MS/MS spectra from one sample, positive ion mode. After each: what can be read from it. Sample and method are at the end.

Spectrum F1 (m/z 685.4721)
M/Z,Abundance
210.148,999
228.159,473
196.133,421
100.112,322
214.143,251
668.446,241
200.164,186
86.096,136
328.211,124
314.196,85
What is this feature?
Neutral losses: NH3 to 668.446. C35H65N4O9+; most likely C35H61N3O9 as [M+NH4]+. No structure assigned. Likely class: Peptidomimetics. (p = 1.00). It comes off at 7.9 min.
Possible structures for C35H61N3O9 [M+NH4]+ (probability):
- 10% Enniatin A1, CCC(C)C1C(=O)OC(C(C)C)C(=O)N(C)C(C(C)CC)C(=O)OC(C(C)C)C(=O)N(C)C(C(C)C)C(=O)OC(C(C)C)C(=O)N1C
- 3% CCC(C)C1C(=O)OC(C(C)C)C(=O)N(C)C(CC(C)C)C(=O)OC(C(C)C)C(=O)N(C)C(C(C)C)C(=O)OC(C(C)C)C(=O)N1C
- 87% something else

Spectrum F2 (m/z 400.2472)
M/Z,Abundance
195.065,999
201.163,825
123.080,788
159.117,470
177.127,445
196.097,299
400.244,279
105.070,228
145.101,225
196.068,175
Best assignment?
C24H34NO4+; most likely C24H33NO4 as [M+H]+. No structure assigned. (p = 0.83). It comes off at 8.1 min.
Possible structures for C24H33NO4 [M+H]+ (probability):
- 30% Altersetin, CC=CC=CC1C=CC2CC(C)CCC2C1(C)C(O)=C1C(=O)NC(C(C)O)C1=O
- 19% CC=CC=CC1C=CC2CC(C)CCC2C1(C)C(O)=C1C(=O)C(CO)N(C)C1=O
- 51% something else

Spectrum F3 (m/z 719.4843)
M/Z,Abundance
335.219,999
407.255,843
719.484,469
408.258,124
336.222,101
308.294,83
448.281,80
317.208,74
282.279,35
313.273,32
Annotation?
Fragments: 407.255 C25H36NaO3+, 335.219 C18H32NaO4+, 317.208 C18H30NaO3+. Ion formula probably C43H68NaO7+. (p = 0.51). It comes off at 8.1 min.

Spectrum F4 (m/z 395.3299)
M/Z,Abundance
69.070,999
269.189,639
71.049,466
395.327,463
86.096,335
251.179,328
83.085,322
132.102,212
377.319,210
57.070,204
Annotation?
Neutral losses: H2O to 377.319. Small ions: 132.102 C6H14NO2+, 86.096 C5H12N+, 83.085 C6H11+, 71.049 C4H7O+, 69.070 C5H9+, 57.070 C4H9+. Often a marker: 86.096 (leucine or isoleucine immonium); isomers are possible. Formula: undetermined. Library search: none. It comes off at 8.1 min.

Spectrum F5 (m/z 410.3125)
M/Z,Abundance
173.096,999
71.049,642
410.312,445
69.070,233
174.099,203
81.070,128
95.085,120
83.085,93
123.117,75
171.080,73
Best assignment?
Small ions: 123.117 C9H15+, 95.085 C7H11+, 83.085 C6H11+, 81.070 C6H9+, 71.049 C4H7O+, 69.070 C5H9+. Formula: undetermined. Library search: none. It comes off at 8.0 min.

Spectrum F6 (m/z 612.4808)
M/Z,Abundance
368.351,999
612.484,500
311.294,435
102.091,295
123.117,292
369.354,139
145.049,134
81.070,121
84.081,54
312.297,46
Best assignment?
Ion formula probably C35H66NO7+. (p = 0.62). It comes off at 8.1 min.
Possible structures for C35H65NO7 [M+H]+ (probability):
- 20% CCCCCCCCCCCCCCCCCC(=O)OCCN1C(C)(C)CC(OC(=O)CCC(=O)OCCO)CC1(C)C (in silico)
- 80% something else

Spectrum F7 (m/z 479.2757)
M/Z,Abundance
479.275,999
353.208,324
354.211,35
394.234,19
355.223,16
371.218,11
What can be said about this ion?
C28H40NaO5+; most likely C28H40O5 as [M+Na]+. No structure assigned. (p = 0.71). It comes off at 7.8 min.

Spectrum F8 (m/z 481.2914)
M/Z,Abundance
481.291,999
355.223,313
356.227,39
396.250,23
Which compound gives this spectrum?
C28H42NaO5+; most likely C28H42O5 as [M+Na]+. No structure assigned. Likely class: Prenol lipids. (p = 0.84). It comes off at 8.1 min.
Possible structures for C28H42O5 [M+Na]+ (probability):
- 30% Chaxine B, CC(C)C(C)C=CC(C)C1CCC2C(=CC(=O)OC3(C)CCC(O)CC3=O)C(=O)CCC21C
- 5% CC(C)C(C)C=CC(C)C1CCC2C(=CC(=O)OC3CCC(C)(O)C(=O)C3)C(=O)CCC21C
- 65% something else

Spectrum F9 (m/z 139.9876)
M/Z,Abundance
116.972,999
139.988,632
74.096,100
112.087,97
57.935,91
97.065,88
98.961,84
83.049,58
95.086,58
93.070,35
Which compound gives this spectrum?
Formula: undetermined. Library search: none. It comes off at 7.9 min.

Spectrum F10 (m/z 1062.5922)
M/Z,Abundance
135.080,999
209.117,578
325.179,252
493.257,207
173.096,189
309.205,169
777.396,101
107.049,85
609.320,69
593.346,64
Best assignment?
Small ions: 135.080 C9H11O+, 107.049 C7H7O+. Formula: undetermined. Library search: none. It comes off at 7.9 min.

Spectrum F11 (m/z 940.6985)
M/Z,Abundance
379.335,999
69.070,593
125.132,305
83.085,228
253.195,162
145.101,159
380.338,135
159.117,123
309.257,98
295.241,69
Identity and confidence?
Small ions: 159.117 C12H15+, 145.101 C11H13+, 125.132 C9H17+, 83.085 C6H11+, 69.070 C5H9+. Formula: undetermined. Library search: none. It comes off at 8.1 min.

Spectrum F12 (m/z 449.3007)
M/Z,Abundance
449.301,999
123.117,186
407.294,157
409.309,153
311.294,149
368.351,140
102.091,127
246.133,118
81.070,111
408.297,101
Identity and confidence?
Small ions: 123.117 C9H15+, 102.091 C5H12NO+, 81.070 C6H9+. Formula: undetermined. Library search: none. It comes off at 8.0 min.

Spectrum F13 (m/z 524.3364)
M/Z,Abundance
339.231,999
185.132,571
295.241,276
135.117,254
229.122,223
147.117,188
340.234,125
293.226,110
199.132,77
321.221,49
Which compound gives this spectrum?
Formula candidates: C32H46NO5+, score 0.79. Under C32H46NO5+: main product ions: 339.231 C23H31O2+, 295.241 C22H31+, 185.132 C14H17+. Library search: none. It comes off at 7.8 min.

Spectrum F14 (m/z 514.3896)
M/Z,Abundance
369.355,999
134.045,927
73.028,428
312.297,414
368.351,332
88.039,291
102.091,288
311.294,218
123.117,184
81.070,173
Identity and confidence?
C32H52NO4+; most likely C32H51NO4 as [M+H]+. No structure assigned. This scan alone may not settle the call. (p = 0.77). It comes off at 8.0 min.

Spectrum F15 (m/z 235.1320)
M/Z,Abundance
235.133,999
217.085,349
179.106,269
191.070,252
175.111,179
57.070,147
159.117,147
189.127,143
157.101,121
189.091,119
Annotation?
Neutral losses: CH2O2 to 189.127, C2H6O to 189.091, C2H4O2 to 175.111. Fragments: 191.070 C11H11O3+, 179.106 C11H15O2+. C14H19O3+; most likely C14H18O3 as [M+H]+. No structure assigned. Likely class: Pyrans. (p = 0.87). It comes off at 8.0 min.
Possible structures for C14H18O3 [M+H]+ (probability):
- 28% Phomenin B, CC=C(C)C=C(C)c1cc(OC)c(C)c(=O)o1
- 14% CC=C(C)C=C(C)c1oc(=O)cc(OC)c1C
- 4% CCC=C(C)C=Cc1cc(OC)c(C)c(=O)o1
- 54% something else

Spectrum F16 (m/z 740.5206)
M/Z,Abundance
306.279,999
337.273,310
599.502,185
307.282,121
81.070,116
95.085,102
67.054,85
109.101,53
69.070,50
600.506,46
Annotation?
Neutral losses: C2H8NO4P to 599.502. C41H75NO8P+; most likely C41H74NO8P as [M+H]+. No structure assigned. Likely class: Glycerophospholipids. (p = 0.99). It comes off at 8.1 min.
Possible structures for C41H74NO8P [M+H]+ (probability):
- 30% LNAPE 18:2/N-18:2, CCCCCC=CCC=CCCCCCCCC(=O)NCCOP(=O)(O)OCC(O)COC(=O)CCCCCCCC=CCC=CCCCCC
- 70% something else

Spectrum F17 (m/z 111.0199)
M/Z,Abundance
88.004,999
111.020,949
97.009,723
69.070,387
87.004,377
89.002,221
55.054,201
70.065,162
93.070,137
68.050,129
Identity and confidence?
Formula: undetermined. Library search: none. It comes off at 8.0 min.

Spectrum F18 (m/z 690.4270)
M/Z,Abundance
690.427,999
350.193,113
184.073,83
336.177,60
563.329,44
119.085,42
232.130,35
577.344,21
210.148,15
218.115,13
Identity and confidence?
Small ions: 119.085 C9H11+. Formula candidates: C35H61N3NaO9+, score 0.16. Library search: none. It comes off at 7.9 min.

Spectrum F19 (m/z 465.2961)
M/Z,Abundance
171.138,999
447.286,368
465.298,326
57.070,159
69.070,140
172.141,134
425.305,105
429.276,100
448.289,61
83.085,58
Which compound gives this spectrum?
Neutral losses: H2O to 447.286. Ion formula probably C28H42NaO4+. (p = 0.61). It comes off at 8.1 min.

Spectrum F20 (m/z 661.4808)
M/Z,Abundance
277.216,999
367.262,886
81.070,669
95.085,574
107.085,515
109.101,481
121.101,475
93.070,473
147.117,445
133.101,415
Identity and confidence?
Small ions: 147.117 C11H15+, 133.101 C10H13+, 121.101 C9H13+, 109.101 C8H13+, 107.085 C8H11+, 95.085 C7H11+, 93.070 C7H9+, 81.070 C6H9+. Formula candidates: C43H65O5+, score 0.72. Top candidate: [M+H]+ of C43H64O5. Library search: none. It comes off at 7.8 min.

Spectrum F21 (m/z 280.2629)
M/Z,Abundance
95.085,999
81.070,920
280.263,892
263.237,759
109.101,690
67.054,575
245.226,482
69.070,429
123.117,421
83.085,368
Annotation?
Neutral losses: NH3 to 263.237, H2O + NH3 to 245.226. Tentatively the lipid FA 18:2 amide (C18H33NO, [M+H]+). (p = 0.66). It comes off at 7.8 min.

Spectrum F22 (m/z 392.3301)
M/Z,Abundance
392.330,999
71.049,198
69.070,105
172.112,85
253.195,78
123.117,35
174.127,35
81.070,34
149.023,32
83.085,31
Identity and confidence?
Small ions: 174.127 C12H16N+, 172.112 C12H14N+, 123.117 C9H15+, 83.085 C6H11+, 81.070 C6H9+, 71.049 C4H7O+, 69.070 C5H9+. Formula: undetermined. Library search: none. It comes off at 8.0 min.

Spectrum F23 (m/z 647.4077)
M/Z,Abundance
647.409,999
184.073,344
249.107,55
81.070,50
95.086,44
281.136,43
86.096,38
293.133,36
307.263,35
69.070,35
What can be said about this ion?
Small ions: 95.086 C7H11+, 86.096 C5H12N+, 81.070 C6H9+, 69.070 C5H9+. Formula: undetermined. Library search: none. It comes off at 8.0 min.

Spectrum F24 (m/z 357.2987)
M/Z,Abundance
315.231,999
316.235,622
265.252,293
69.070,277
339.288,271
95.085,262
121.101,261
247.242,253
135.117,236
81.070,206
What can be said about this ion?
Neutral losses: H2O to 339.288. Composition C21H41O4+; not identified further. (p = 1.00). It comes off at 8.0 min.

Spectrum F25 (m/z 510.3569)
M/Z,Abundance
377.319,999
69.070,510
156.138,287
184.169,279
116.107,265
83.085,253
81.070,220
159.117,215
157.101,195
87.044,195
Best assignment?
C32H48NO4+; most likely C32H47NO4 as [M+H]+. No structure assigned. This scan alone may not settle the call. (p = 0.76). It comes off at 8.0 min.

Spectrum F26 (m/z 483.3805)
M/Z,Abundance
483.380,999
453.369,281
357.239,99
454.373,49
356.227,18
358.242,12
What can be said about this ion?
Neutral losses: CH2O to 453.369. Ion formula probably C30H52NaO3+. This scan alone may not settle the call. (p = 0.89). It comes off at 8.1 min.
Possible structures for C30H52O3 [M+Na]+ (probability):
- 29% Protopanaxadiol, CC(C)=CCCC(C)(O)C1CCC2(C)C1C(O)CC1C3(C)CCC(O)C(C)(C)C3CCC12C
- 3% Panaxadiol, CC1(C)CCCC(C)(C2CCC3(C)C2C(O)CC2C4(C)CCC(O)C(C)(C)C4CCC23C)O1
- 68% something else

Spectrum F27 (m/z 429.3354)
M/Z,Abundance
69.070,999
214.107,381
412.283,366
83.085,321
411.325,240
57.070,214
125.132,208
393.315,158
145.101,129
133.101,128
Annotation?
Neutral losses: H2O to 411.325, 2 H2O to 393.315. C28H45O3+; most likely C28H44O3 as [M+H]+. No structure assigned. (p = 0.76). It comes off at 8.1 min.
Possible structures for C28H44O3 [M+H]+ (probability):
- 16% Ergosterol peroxide, CC(C)C(C)C=CC(C)C1CCC2C1(C)CCC1C23C=CC2(CC(O)CCC12C)OO3
- 6% 3beta,5alpha-dihydroxyergosta-7,22-dien-6-one, CC(C)C(C)C=CC(C)C1CCC2C3=CC(=O)C4(O)CC(O)CCC4(C)C3CCC21C
- 78% something else

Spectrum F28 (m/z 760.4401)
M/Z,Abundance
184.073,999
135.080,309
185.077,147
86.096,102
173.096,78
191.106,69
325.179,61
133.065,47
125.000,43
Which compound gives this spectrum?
Small ions: 135.080 C9H11O+, 86.096 C5H12N+. Formula: undetermined. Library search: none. It comes off at 7.8 min.

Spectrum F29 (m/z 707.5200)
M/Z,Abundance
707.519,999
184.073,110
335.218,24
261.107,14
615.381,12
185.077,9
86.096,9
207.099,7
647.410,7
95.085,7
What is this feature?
Small ions: 95.085 C7H11+, 86.096 C5H12N+. Formula: undetermined. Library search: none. It comes off at 7.9 min.

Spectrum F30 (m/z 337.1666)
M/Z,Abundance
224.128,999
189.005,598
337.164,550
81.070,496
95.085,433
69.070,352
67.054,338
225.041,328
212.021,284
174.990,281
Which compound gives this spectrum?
Likely metal adduct ion. (p = 0.54). It comes off at 8.1 min.

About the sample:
Source: Alternaria
MS platform: Q Exactive
Material: fungal culture extract
Extract: ethyl acetate
Time: 3 weeks
Method: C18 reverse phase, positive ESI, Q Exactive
Dataset: Chemical and Genetic Fungal Diversity
